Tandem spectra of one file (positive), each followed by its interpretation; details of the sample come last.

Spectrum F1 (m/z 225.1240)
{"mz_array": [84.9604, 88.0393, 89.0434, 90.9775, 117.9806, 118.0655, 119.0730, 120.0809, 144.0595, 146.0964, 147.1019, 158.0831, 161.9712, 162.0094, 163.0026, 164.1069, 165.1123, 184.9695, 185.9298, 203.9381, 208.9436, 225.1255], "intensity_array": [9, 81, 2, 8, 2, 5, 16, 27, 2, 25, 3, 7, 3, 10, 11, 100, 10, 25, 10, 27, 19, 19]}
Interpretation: Formula candidates: C11H17N2O3+ (51% of fragment height). Small ions: 146.0964 C10H12N+, 120.0809 C8H10N+, 118.0655 C8H8N+, 88.0393 C3H6NO2+. RT = 99 s

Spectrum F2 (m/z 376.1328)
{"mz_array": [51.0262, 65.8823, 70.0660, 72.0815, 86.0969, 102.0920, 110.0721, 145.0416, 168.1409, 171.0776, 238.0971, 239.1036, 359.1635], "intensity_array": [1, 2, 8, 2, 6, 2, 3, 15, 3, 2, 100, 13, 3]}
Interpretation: Formula candidates: C19H23NO5P+ (83% of fragment height). Small ions: 86.0969 C5H12N+, 70.0660 C4H8N+. RT = 119 s

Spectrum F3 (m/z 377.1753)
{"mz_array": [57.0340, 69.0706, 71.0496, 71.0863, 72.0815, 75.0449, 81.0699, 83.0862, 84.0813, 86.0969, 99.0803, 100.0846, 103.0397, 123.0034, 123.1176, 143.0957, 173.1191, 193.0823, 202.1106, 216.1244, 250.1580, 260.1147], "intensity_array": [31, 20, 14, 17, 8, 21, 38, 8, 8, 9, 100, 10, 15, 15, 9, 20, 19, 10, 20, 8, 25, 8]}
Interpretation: Small ions: 123.1176 C9H15+, 103.0397 C4H7O3+, 86.0969 C5H12N+, 84.0813 C5H10N+, 83.0862 C6H11+, 81.0699 C6H9+, 75.0449 C3H7O2+, 72.0815 C4H10N+, 71.0863 C5H11+, 71.0496 C4H7O+, 69.0706 C5H9+, 57.0340 C3H5O+. RT = 138 s

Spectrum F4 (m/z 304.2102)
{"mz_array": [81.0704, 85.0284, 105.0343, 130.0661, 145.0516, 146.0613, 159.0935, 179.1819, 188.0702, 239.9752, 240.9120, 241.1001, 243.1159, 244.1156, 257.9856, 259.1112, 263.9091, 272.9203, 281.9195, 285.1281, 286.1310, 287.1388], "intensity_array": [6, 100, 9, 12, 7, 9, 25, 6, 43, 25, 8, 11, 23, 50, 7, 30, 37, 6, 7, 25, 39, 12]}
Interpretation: Small ions: 85.0284 C4H5O2+, 81.0704 C6H9+. RT = 141 s

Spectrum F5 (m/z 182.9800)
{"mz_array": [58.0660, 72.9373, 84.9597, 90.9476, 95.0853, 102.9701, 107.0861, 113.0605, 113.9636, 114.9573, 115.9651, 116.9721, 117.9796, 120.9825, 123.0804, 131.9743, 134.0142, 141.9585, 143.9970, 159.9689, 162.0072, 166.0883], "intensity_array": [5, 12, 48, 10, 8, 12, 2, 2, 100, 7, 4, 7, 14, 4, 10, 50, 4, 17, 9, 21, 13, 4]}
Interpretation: Reads as inorganic or metal-containing ion. Confidence 0.80. RT = 162 s

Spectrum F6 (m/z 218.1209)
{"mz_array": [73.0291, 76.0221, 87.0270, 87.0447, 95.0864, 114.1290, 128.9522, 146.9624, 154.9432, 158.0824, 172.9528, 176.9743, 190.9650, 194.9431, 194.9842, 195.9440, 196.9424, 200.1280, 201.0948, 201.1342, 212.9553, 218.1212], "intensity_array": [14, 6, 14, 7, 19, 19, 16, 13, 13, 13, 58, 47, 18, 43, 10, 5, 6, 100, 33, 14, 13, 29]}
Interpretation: Best ion formula, uncertain: C10H20NO2S+. This spectrum alone may not be enough to confirm it. Some main peaks are unassigned, so the spectrum may be mixed. RT = 170 s

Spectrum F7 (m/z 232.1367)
{"mz_array": [58.9957, 67.0545, 69.0700, 76.0222, 83.0862, 86.9907, 87.0264, 87.0448, 88.0219, 101.0429, 105.0013, 109.1024, 128.1449, 172.0989, 174.1297, 186.1339, 196.1440, 210.9541, 214.1470, 215.1096, 216.1253, 232.1365], "intensity_array": [15, 33, 28, 9, 6, 7, 37, 56, 6, 10, 5, 38, 85, 25, 6, 25, 7, 6, 17, 92, 5, 100], "annotation": ["C2H3S+ (C9H19NO2 lost)", "C5H7+ (C6H15NO2S lost)", "C5H9+ (C6H13NO2S lost)", "C2H6NS+ (C9H16O2 lost)", "C6H11+ (C5H11NO2S lost)", "C3H3OS+ (C8H19NO lost)", "C4H7S+ (C7H15NO2 lost)", "C4H7O2+ (C7H15NS lost)", "C3H6NS+ (C8H16O2 lost)", "C5H9S+ (C6H13NO2 lost)", "C3H5O2S+ (C8H17N lost)", "", "", "", "", "", "", "", "", "C11H19O2S+ (NH3 lost)", "", "precursor"]}
Interpretation: Best ion formula, uncertain: C11H22NO2S+. This spectrum alone may not be enough to confirm it. Confidence 0.77. RT = 197 s

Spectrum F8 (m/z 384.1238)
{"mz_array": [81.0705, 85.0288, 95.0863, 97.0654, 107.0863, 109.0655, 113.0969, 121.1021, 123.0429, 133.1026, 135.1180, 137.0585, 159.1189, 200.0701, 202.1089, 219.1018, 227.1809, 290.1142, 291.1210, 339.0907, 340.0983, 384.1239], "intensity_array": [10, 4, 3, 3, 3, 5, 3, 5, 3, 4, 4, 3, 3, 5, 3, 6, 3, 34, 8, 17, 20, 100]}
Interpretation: Formula candidates: C21H19FNO5+ (86% of fragment height). Assuming C21H19FNO5+: assigned ions: 340.0983 C19H15FNO4+, 200.0701 C12H10NO2+, 113.0969 C7H13O+, 97.0654 C6H9O+, 95.0863 C7H11+, 85.0288 C4H5O2+, 81.0705 C6H9+. RT = 226 s

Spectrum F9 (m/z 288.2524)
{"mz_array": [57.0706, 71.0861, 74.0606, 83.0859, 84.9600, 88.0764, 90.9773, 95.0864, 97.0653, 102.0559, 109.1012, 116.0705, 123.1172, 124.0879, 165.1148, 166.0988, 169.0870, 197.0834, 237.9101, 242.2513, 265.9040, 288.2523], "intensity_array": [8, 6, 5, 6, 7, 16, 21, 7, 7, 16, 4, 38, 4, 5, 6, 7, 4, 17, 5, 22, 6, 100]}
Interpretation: Best ion formula, uncertain: C16H34NO3+. RT = 254 s

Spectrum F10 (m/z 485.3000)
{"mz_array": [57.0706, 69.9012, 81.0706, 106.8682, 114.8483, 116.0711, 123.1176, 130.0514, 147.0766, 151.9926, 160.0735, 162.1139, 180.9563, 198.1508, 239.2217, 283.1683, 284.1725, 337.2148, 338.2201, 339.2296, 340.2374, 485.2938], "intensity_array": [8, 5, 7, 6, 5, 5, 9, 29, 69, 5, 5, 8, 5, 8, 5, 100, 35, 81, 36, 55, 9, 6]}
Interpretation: Small ions: 123.1176 C9H15+, 116.0711 C5H10NO2+, 81.0706 C6H9+, 57.0706 C4H9+. RT = 261 s

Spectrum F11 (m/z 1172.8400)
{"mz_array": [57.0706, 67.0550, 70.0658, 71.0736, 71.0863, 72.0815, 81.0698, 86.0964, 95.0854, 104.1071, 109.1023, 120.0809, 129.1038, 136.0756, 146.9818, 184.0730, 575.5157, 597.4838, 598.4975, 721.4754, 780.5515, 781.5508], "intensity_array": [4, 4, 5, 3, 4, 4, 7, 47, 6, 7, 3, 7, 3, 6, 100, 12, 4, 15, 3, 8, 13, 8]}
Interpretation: Small ions: 120.0809 C8H10N+, 104.1071 C5H14NO+, 95.0854 C7H11+, 86.0964 C5H12N+, 81.0698 C6H9+. RT = 295 s

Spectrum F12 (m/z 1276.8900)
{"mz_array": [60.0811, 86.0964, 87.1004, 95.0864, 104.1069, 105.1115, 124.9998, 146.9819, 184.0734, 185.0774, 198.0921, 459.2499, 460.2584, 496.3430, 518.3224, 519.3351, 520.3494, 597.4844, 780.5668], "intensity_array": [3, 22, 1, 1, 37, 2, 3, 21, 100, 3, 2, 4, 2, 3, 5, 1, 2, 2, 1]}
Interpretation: Small ions: 104.1069 C5H14NO+, 86.0964 C5H12N+. RT = 309 s

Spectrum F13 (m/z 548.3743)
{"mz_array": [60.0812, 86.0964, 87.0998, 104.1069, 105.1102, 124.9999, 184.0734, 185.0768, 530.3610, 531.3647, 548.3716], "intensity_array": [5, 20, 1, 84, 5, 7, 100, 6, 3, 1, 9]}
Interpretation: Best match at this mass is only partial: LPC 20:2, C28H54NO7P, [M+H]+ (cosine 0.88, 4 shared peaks). Small ions: 104.1069 C5H14NO+, 86.0964 C5H12N+, 60.0812 C3H10N+. RT = 313 s

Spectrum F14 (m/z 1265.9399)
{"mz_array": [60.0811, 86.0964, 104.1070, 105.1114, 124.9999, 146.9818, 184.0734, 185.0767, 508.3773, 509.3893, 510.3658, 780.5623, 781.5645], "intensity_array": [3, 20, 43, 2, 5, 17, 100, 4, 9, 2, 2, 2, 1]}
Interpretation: Small ions: 104.1070 C5H14NO+, 86.0964 C5H12N+. RT = 315 s

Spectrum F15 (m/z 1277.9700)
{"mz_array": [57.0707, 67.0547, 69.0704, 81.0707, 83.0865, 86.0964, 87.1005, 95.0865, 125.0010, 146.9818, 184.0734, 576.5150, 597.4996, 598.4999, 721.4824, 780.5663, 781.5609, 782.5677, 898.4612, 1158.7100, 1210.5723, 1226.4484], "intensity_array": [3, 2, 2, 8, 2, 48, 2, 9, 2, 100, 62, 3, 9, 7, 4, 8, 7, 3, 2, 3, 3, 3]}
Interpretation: Small ions: 86.0964 C5H12N+, 81.0707 C6H9+. RT = 352 s

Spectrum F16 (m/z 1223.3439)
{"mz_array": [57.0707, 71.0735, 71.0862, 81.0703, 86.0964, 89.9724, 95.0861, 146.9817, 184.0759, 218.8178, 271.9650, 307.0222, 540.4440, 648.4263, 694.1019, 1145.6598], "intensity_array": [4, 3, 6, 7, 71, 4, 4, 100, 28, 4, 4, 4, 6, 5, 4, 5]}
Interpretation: Small ions: 86.0964 C5H12N+, 81.0703 C6H9+, 71.0862 C5H11+. RT = 392 s

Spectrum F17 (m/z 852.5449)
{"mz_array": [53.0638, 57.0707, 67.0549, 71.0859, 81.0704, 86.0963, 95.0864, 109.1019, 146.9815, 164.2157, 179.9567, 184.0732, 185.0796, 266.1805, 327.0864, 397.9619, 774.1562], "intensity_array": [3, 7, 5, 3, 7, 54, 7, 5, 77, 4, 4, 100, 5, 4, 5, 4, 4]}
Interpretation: Small ions: 95.0864 C7H11+, 86.0963 C5H12N+, 81.0704 C6H9+, 57.0707 C4H9+. RT = 405 s

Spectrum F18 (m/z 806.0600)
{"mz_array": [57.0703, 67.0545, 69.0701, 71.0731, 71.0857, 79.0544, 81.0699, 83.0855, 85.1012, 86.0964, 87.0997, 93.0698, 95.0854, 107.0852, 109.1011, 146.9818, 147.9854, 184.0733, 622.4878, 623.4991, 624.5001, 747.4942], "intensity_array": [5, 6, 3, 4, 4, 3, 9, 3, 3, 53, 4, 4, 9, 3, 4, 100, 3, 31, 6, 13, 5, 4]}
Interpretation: Small ions: 95.0854 C7H11+, 86.0964 C5H12N+, 81.0699 C6H9+, 67.0545 C5H7+, 57.0703 C4H9+. RT = 406 s

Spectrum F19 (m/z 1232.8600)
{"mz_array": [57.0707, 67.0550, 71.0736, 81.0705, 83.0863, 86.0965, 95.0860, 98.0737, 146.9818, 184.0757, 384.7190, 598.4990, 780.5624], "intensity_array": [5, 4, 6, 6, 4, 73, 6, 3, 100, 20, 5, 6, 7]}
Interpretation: Small ions: 95.0860 C7H11+, 86.0965 C5H12N+, 81.0705 C6H9+, 57.0707 C4H9+. RT = 421 s

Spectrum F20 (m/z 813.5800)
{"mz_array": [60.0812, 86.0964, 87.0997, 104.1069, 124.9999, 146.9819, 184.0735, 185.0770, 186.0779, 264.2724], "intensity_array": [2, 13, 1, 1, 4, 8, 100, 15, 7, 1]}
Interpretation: Best ion formula, uncertain: C45H83NO9P+. RT = 428 s

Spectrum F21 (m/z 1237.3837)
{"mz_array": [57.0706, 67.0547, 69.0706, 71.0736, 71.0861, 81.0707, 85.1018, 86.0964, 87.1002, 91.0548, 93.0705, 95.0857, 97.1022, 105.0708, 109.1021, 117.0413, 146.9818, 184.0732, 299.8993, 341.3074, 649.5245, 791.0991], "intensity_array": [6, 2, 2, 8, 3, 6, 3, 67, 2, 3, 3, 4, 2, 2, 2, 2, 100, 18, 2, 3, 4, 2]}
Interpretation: Small ions: 86.0964 C5H12N+, 81.0707 C6H9+, 57.0706 C4H9+. RT = 459 s

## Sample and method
Organism: Homo sapiens
Acquired on: Q Exactive
Preparation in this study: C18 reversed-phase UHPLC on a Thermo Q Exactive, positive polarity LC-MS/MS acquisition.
Material: blood plasma
Method: C18 RP-UHPLC, positive mode, Q Exactive
Project: ONR HumanStudy
Repository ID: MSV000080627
